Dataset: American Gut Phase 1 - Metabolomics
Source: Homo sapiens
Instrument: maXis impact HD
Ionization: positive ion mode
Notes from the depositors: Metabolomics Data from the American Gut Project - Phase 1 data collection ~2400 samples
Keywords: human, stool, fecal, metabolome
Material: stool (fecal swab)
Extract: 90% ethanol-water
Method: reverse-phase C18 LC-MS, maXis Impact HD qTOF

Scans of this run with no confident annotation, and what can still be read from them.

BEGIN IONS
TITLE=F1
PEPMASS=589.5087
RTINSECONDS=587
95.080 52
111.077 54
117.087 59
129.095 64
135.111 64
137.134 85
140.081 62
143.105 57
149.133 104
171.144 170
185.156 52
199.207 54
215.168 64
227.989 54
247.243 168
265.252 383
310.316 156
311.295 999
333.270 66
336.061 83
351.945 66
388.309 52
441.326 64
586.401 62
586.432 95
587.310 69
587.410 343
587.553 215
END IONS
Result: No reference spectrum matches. Formula: undetermined. Low-mass fragments fit 149.133 C11H17+, 140.081 C6H10N3O+.

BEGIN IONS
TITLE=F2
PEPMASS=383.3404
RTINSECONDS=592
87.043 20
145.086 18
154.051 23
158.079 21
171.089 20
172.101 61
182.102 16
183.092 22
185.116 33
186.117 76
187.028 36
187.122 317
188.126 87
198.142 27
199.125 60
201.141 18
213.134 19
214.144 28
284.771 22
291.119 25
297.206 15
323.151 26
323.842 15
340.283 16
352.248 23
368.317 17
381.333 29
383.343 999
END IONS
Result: Tentative composition C26H43N2+. A better scan would help confirm this.

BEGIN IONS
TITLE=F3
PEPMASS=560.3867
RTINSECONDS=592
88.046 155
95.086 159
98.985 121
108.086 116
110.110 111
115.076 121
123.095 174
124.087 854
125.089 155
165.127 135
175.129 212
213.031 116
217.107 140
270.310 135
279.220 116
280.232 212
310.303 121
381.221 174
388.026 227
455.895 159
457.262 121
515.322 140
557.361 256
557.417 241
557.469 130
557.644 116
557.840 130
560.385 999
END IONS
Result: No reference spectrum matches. Formula: undetermined. Low-mass fragments fit 115.076 C6H11O2+, 95.086 C7H11+.

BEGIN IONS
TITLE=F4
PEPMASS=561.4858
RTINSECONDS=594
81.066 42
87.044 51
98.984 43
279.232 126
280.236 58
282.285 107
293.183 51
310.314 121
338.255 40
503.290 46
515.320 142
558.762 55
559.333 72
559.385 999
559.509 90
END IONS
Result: Tentative composition C36H65O4+. A better scan would help confirm this. Much of the strong signal is not assigned to this ion.

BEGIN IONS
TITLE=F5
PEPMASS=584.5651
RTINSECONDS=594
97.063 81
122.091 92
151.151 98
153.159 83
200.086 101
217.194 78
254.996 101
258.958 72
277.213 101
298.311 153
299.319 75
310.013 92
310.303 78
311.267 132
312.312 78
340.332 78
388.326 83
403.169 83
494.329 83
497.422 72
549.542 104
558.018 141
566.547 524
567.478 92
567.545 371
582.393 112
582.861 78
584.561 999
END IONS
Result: Composition C36H74NO4+; not identified further. A better scan would help confirm this.

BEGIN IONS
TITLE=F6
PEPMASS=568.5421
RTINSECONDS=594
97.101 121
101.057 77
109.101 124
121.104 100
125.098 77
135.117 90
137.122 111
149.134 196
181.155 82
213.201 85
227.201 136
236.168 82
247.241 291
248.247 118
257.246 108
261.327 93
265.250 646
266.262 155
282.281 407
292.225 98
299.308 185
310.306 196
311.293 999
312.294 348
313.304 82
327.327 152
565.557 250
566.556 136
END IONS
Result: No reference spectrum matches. Formula: undetermined. Low-mass fragments fit 135.117 C10H15+, 109.101 C8H13+, 97.101 C7H13+.

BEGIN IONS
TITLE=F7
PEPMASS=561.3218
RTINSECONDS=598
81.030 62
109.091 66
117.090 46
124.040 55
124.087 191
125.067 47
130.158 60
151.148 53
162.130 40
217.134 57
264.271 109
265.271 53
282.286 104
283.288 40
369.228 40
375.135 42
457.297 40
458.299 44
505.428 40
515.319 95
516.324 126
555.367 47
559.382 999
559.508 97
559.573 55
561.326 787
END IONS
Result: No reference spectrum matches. Formula: undetermined. Low-mass fragments fit 151.148 C11H19+, 130.158 C8H20N+.

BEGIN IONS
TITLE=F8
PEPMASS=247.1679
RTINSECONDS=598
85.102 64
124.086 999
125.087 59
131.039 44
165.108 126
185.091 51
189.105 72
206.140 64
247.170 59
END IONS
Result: Peaks explained: 206.140 C10H16N5+, 124.086 C6H10N3+, 85.102 C6H13+. Tentative composition C12H19N6+.

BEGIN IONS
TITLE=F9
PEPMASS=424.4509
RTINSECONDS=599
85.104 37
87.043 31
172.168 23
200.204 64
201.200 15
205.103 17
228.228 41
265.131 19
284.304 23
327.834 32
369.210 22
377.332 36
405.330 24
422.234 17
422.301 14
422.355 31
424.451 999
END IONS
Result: Tentative composition C28H58NO+. A better scan would help confirm this.

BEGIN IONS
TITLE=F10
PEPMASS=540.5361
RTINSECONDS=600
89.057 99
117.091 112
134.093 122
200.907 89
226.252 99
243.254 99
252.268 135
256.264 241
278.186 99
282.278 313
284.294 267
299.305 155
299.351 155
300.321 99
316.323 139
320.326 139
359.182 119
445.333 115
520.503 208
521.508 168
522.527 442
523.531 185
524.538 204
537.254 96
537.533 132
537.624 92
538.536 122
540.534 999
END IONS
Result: Tentative composition C34H70NO3+.

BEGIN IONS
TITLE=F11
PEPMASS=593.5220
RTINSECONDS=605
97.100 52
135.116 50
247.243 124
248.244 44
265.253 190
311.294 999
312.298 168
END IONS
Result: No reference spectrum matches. Formula candidates: C36H69N2O4+ (score 0.09, explains 63%).

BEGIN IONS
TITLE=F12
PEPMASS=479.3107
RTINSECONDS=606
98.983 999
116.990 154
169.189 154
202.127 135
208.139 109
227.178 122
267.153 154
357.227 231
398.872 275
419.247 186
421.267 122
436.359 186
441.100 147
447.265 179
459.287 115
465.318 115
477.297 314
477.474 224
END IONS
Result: Tentative composition C24H48O7P+. A better scan would help confirm this.

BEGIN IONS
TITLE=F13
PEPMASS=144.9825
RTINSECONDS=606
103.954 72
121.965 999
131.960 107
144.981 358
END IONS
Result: Tentative composition C2H7ClO3P+. A better scan would help confirm this. Much of the strong signal is not assigned to this ion.

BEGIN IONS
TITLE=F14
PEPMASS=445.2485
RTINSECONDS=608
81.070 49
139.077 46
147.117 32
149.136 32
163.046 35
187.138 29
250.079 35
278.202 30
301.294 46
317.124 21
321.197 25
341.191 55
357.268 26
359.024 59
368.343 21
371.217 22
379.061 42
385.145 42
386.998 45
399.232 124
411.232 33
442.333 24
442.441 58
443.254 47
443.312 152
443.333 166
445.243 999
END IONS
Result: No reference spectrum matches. Formula: undetermined. Low-mass fragments fit 147.117 C11H15+, 81.070 C6H9+.

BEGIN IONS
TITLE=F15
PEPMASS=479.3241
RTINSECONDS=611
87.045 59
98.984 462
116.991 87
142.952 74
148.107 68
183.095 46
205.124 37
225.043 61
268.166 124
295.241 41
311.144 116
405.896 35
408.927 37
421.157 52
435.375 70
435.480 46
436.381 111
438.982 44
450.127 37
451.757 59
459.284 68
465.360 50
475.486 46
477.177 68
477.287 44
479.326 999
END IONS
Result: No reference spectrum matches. Formula: undetermined. Low-mass fragments fit 148.107 C5H14N3O2+, 87.045 C4H7O2+.

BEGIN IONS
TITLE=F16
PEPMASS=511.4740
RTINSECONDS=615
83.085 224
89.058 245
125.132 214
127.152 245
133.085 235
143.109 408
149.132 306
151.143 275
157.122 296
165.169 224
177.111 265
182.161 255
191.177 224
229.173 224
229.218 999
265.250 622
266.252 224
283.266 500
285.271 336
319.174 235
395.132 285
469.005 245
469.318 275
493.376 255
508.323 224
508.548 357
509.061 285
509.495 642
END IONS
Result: Composition C32H63O4+; not identified further. A better scan would help confirm this. Much of the strong signal is not assigned to this ion.

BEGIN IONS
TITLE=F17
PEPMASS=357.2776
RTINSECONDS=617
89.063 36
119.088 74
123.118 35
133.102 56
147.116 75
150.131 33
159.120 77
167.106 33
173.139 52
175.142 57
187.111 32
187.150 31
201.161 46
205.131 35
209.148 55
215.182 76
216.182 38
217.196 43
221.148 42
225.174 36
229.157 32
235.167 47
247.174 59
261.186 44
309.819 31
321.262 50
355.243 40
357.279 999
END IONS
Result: Main product ions: 147.116 C11H15+, 133.102 C10H13+. Composition C24H37O2+; not identified further.

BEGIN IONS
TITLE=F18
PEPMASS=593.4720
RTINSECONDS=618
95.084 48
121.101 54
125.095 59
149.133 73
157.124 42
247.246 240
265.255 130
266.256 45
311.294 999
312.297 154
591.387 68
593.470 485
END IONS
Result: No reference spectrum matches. Formula: undetermined. Low-mass fragments fit 149.133 C11H17+, 121.101 C9H13+.

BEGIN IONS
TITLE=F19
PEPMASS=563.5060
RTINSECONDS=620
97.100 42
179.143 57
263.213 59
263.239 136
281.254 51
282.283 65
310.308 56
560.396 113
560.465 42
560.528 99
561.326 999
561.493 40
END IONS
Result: Composition C36H67O4+; not identified further. A better scan would help confirm this. Much of the strong signal is not assigned to this ion.
